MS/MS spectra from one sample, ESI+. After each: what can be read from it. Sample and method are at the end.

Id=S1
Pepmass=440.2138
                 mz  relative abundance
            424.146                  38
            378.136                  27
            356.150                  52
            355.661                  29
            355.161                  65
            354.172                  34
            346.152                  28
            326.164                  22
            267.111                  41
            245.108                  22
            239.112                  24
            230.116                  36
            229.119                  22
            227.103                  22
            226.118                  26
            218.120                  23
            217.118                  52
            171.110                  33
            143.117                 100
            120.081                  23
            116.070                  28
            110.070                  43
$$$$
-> Small ions: 120.081 C8H10N+, 116.070 C5H10NO2+. Commonly read as 120.081 (phenylalanine immonium), though other structures fit. RT = 2.7 min

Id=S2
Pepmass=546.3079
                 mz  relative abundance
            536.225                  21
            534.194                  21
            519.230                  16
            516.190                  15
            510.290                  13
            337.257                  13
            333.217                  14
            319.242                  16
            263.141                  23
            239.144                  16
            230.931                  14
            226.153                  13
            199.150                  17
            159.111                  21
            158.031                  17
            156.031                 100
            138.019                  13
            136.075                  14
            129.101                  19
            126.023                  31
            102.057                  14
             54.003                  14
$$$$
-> Tentative composition C27H48NO8S+. This scan alone may not settle the call. RT = 4.3 min

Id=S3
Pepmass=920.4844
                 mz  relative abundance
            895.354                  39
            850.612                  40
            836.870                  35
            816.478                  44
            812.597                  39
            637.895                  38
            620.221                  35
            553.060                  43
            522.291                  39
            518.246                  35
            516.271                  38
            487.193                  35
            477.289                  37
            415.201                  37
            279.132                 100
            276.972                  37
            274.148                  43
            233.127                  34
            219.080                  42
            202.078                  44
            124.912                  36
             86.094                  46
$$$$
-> Tentative composition C44H74NO19+. RT = 4.6 min

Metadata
Organism: Mus musculus
Acquired on: maXis
Sample: material: duodenum tissue; method: C18 reverse phase, ESI positive, maXis impact HD; genotype: germ free; extract: methanol-water (7:3)
Project: GF vs. SPF Mouse Duodenum
MassIVE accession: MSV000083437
